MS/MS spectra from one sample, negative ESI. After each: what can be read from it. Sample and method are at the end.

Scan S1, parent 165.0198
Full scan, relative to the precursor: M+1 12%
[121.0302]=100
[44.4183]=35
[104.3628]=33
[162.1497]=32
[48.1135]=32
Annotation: The ion is C8H5O4-. This scan alone may not settle the call. Some main peaks are unassigned, so the spectrum may be mixed. RT = 2.4 min CE 30.

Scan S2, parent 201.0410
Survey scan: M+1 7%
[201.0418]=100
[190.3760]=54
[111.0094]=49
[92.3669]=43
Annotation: The ion is C8H9O6-. This scan alone may not settle the call. RT = 2.4 min CE 30.

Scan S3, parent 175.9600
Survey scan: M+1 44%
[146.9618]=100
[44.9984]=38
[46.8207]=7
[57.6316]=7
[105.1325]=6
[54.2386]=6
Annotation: Reads as inorganic or metal-containing ion. This scan alone may not settle the call. RT = 2.4 min CE 30.

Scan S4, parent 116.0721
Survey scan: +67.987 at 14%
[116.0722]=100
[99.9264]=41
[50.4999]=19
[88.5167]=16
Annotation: The ion is C5H10NO2-. This scan alone may not settle the call. RT = 2.5 min CE 30.

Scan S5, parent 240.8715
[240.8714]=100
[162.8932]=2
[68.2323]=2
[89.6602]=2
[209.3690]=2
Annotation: Reads as inorganic or metal-containing ion. This scan alone may not settle the call. RT = 2.5 min CE 30.

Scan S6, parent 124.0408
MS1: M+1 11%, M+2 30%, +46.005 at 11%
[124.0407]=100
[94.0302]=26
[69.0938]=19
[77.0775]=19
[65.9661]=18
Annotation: Ion C6H6NO2-, likely [M-H]- of C6H7NO2; structure open. RT = 2.6 min CE 30.

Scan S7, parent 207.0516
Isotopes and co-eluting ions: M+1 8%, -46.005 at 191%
[161.0461]=100 "C6H9O5- (loss of CH2O2)"
[73.0301]=44 "C3H5O2-"
[71.3647]=35
[117.0365]=34
Annotation: The ion is C7H11O7-. RT = 2.6 min CE 30.

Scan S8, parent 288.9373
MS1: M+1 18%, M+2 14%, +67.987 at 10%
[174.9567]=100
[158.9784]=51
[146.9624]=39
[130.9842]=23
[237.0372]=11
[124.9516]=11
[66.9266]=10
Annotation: Reads as inorganic or metal-containing ion. RT = 2.6 min CE 30.

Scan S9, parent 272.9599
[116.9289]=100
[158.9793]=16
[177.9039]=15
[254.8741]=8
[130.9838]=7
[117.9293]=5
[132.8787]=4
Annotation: Reads as inorganic or metal-containing ion. The spectrum may be mixed. RT = 2.7 min CE 30.

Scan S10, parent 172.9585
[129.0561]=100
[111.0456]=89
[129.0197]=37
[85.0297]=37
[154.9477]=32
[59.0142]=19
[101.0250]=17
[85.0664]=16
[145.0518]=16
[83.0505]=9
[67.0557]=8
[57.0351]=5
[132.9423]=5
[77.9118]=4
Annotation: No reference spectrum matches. No confident formula. Mass differences fit H2O to 154.9477. The spectrum may be mixed. RT = 2.7 min CE 30.

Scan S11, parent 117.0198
[73.0297]=100 "C3H5O2- (loss of CO2)"
[99.9262]=89
[117.0201]=56 "C4H5O4- (precursor)"
Annotation: [M-H]- of C4H6O4, probably Succinic acid, O=C(O)CCC(=O)O. The spectrum may be mixed. RT = 2.7 min CE 30.
Candidates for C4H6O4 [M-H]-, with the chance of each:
0.75 Succinic acid, O=C(O)CCC(=O)O
0.25 none of these

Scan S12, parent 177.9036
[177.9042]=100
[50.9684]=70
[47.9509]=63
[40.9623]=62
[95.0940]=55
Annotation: Reads as inorganic or metal-containing ion. RT = 2.7 min CE 30.

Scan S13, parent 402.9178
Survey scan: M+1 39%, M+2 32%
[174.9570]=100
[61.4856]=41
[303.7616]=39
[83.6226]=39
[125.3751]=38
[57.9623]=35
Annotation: Reads as inorganic or metal-containing ion. This scan alone may not settle the call. RT = 2.8 min CE 30.

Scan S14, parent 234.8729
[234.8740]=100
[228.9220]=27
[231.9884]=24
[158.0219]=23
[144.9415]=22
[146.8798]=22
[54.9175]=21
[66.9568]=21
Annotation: Reads as inorganic or metal-containing ion. RT = 2.8 min CE 30.

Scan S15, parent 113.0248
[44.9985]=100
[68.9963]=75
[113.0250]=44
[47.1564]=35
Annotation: Ion C5H5O3-, likely [M-H]- of C5H6O3; structure open. The spectrum may be mixed. RT = 2.9 min CE 30.

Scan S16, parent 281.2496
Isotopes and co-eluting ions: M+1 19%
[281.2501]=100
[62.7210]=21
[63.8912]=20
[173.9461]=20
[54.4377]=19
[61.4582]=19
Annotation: The ion is C18H33O2-. This scan alone may not settle the call. RT = 3.0 min CE 30.

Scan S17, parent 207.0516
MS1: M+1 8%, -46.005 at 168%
[73.0298]=100 "C3H5O2-"
[161.0462]=94 "C6H9O5- (loss of CH2O2)"
[47.1037]=45
[58.0992]=43
[84.8440]=41
Annotation: The ion is C7H11O7-. RT = 3.0 min CE 30.

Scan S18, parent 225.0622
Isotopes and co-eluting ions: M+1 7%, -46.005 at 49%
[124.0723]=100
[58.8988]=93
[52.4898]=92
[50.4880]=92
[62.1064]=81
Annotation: The ion is C7H13O8-. This scan alone may not settle the call. Some main peaks are unassigned, so the spectrum may be mixed. RT = 3.0 min CE 30.

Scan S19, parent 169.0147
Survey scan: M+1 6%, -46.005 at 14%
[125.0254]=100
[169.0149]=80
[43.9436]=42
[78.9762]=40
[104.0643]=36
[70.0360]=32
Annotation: The ion is C7H5O5-. RT = 3.0 min CE 30.

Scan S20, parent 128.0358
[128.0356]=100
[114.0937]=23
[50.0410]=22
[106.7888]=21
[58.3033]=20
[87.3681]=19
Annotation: The ion is C5H6NO3-. This scan alone may not settle the call. Some main peaks are unassigned, so the spectrum may be mixed. RT = 3.0 min CE 30.

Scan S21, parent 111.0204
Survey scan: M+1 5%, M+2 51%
[111.0202]=100 "C4H3N2O2- (precursor)"
[41.9987]=44 "CNO- (loss of C3H3NO)"
[41.9224]=17
Annotation: Ion C4H3N2O2-, likely [M-H]- of C4H4N2O2; structure open. This scan alone may not settle the call. RT = 3.0 min CE 30.
Candidates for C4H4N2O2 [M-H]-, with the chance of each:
0.32 Uracil, O=c1cc[nH]c(=O)[nH]1
0.04 4-methylidenepyrazolidine-3,5-dione, C=C1C(=O)NNC1=O
0.64 none of these

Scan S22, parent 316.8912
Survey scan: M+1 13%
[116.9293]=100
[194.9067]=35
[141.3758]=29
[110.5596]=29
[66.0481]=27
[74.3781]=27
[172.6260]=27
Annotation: Reads as inorganic or metal-containing ion. This scan alone may not settle the call. RT = 3.0 min CE 30.

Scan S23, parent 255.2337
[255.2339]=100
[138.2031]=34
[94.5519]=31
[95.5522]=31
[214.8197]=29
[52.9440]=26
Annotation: Ion formula probably C16H31O2-. This scan alone may not settle the call. Some main peaks are unassigned, so the spectrum may be mixed. The spectrum may be mixed. RT = 3.0 min CE 30.

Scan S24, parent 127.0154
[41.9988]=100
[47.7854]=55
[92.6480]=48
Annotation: The ion is C4H3N2O3-. This scan alone may not settle the call. Some main peaks are unassigned, so the spectrum may be mixed. RT = 3.0 min CE 30.

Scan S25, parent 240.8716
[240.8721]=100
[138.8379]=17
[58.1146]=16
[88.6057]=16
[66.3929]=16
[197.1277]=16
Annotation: Reads as inorganic or metal-containing ion. This scan alone may not settle the call. RT = 3.0 min CE 30.

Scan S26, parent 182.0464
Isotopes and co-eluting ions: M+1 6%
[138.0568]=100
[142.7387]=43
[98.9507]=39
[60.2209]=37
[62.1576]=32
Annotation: The ion is C8H8NO4-. This scan alone may not settle the call. Some main peaks are unassigned, so the spectrum may be mixed. RT = 3.0 min CE 30.

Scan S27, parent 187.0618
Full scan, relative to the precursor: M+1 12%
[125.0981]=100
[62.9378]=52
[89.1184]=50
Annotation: The ion is C8H11O5-. This scan alone may not settle the call. Some main peaks are unassigned, so the spectrum may be mixed. RT = 3.0 min CE 30.

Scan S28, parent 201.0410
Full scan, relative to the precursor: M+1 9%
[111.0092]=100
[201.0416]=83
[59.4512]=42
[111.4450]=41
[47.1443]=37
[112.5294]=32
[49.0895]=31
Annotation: The ion is C8H9O6-. This scan alone may not settle the call. Some main peaks are unassigned, so the spectrum may be mixed. RT = 3.1 min CE 30.

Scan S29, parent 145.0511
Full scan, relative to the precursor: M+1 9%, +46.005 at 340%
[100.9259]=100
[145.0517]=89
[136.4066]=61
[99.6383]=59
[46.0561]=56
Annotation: The ion is C6H9O4-. This scan alone may not settle the call. Some main peaks are unassigned, so the spectrum may be mixed. RT = 3.1 min CE 30.

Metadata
Source: Acinetobacter johnsonii
MS platform: Thermo Orbitrap Exploris 120
Strain: isolate F22
Method: negative ion mode
Material: sterilized milk culture
Group: psychrophile
Treatment: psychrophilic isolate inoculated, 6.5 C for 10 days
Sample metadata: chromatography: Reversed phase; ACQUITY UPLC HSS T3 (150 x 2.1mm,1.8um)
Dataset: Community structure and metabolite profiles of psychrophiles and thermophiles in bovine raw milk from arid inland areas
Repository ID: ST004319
